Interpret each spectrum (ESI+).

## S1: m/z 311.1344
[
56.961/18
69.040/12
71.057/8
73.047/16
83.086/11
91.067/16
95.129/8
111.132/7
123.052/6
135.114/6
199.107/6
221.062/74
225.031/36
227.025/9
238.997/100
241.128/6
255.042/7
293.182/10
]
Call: Likely siloxane background ion. A better scan would help confirm this. Elutes at 1146 s.

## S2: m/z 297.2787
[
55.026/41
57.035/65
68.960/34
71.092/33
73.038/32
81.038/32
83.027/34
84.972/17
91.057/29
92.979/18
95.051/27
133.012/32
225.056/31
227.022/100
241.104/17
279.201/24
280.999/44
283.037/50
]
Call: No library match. No confident formula. Elutes at 1146 s.

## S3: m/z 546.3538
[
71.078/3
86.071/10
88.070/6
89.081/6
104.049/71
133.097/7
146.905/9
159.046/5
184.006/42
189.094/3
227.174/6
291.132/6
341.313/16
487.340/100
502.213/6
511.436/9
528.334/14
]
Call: A weak lead: LPC 18:0, C26H54NO7P, [M+Na]+. A better scan would help confirm this. Elutes at 1146 s.
Assigned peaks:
104.049: C7H6N+
291.132: C11H25NaO5P+

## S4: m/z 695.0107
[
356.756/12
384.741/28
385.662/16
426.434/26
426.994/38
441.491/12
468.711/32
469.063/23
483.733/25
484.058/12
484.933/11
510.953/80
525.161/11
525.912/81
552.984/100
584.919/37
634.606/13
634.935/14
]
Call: Likely inorganic or metal-containing ion. Elutes at 1146 s.

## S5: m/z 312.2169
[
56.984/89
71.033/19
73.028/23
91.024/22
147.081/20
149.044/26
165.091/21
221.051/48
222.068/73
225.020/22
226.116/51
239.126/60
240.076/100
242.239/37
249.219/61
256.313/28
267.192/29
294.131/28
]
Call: Tentative composition C17H30NO4+. Elutes at 1146 s.

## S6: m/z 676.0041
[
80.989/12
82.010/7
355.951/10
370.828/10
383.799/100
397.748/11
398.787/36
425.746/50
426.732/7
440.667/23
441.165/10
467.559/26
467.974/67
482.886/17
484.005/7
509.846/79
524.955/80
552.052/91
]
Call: Likely inorganic or metal-containing ion. Elutes at 1147 s.

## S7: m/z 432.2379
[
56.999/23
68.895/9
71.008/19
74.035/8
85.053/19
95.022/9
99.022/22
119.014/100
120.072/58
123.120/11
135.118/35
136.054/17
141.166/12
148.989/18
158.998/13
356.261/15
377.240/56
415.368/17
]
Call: Tentative composition C24H34NO6+. Some main peaks are unassigned, so the spectrum may be mixed. Elutes at 1147 s.

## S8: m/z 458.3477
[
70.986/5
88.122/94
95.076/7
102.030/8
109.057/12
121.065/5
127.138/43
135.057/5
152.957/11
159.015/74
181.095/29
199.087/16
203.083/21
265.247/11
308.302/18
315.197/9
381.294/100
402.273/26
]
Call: Tentative composition C25H48NO6+. Some main peaks are unassigned, so the spectrum may be mixed. Elutes at 1147 s.

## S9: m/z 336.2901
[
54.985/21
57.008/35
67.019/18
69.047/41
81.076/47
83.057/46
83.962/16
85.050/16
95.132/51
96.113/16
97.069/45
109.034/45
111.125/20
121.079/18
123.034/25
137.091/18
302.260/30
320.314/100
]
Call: Tentative composition C21H38NO2+. Some main peaks are unassigned, so the spectrum may be mixed. Elutes at 1147 s.

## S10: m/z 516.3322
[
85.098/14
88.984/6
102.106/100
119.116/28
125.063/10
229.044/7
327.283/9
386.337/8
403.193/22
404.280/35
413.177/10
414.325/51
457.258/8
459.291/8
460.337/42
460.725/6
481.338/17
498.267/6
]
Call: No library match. No confident formula. Elutes at 1147 s.

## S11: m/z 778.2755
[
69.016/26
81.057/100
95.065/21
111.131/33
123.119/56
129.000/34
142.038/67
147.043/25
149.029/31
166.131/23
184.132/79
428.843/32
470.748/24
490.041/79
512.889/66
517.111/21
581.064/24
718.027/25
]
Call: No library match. No confident formula. Elutes at 1147 s.

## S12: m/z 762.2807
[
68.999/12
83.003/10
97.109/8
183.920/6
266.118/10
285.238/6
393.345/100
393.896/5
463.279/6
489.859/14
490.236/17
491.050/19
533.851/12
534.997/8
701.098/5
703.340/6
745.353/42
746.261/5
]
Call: Tentative composition C33H48NO19+. This ion alone may not settle the call. Some main peaks are unassigned, so the spectrum may be mixed. Elutes at 1147 s.

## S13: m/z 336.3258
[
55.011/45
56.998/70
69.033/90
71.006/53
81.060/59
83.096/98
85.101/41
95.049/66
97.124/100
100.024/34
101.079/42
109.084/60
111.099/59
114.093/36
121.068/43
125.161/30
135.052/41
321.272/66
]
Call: Composition C22H42NO+; not identified further. A better scan would help confirm this. Some main peaks are unassigned, so the spectrum may be mixed. Elutes at 1148 s.

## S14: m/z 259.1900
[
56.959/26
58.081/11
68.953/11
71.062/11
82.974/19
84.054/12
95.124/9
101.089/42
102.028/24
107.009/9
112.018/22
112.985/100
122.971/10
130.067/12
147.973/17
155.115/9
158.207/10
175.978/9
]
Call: Tentative composition C14H27O4+. A better scan would help confirm this. Some main peaks are unassigned, so the spectrum may be mixed. Elutes at 1148 s.

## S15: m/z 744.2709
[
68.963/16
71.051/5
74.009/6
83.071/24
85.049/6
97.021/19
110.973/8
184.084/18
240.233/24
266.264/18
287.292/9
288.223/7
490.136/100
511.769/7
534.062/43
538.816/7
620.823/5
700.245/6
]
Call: Tentative composition C33H46NO18+. A better scan would help confirm this. Elutes at 1148 s.

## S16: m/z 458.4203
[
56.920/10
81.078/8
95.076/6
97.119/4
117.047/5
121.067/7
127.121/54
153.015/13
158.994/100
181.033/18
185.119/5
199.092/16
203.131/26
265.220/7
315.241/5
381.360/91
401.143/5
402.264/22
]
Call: Tentative composition C27H56NO4+. Some main peaks are unassigned, so the spectrum may be mixed. Elutes at 1149 s.

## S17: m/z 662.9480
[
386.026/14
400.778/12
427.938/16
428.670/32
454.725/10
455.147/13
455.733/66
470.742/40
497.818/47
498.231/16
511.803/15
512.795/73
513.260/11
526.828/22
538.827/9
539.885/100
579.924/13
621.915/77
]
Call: Likely inorganic or metal-containing ion. Elutes at 1149 s.

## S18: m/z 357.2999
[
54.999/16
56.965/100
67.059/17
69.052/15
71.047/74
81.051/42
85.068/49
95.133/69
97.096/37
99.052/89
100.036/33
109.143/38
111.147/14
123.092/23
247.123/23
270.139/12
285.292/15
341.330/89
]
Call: Tentative composition C21H41O4+. Some main peaks are unassigned, so the spectrum may be mixed. Elutes at 1149 s.

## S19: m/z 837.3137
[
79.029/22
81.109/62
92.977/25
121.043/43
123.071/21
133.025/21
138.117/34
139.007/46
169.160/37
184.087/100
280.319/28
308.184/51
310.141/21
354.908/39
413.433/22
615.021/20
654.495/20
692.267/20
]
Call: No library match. No confident formula. Elutes at 1149 s.

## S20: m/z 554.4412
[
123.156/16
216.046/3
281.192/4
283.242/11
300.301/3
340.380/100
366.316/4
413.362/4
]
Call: Composition C32H60NO6+; not identified further. A better scan would help confirm this. Elutes at 1150 s.

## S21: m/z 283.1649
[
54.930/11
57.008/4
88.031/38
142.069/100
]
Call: Tentative composition C14H23N2O4+. A better scan would help confirm this. Some main peaks are unassigned, so the spectrum may be mixed. Elutes at 1150 s.

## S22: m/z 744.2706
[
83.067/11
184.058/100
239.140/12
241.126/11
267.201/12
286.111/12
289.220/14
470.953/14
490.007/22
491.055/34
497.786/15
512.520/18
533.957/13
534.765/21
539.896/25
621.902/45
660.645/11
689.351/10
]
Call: Tentative composition C33H46NO18+. Some main peaks are unassigned, so the spectrum may be mixed. Elutes at 1150 s.

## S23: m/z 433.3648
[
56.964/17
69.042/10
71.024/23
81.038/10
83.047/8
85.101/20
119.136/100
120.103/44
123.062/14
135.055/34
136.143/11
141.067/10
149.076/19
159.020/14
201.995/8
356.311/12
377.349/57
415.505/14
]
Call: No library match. No confident formula. Elutes at 1151 s.

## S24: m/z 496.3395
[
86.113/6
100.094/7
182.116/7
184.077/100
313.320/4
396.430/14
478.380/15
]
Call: Tentative composition C24H51NO7P+. Elutes at 1151 s.

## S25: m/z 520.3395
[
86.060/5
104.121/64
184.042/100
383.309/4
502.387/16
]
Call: Composition C26H51NO7P+; not identified further. A better scan would help confirm this. Elutes at 1151 s.

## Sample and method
Sample origin: Homo sapiens
MS platform: Orbitrap Eclipse
Preparation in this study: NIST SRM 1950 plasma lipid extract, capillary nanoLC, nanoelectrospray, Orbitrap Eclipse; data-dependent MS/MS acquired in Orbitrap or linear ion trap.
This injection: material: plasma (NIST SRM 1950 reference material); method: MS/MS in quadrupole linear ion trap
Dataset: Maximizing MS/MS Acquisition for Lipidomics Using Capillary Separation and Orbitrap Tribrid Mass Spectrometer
Keywords: lipidomics, nanoLC, tribrid instrument
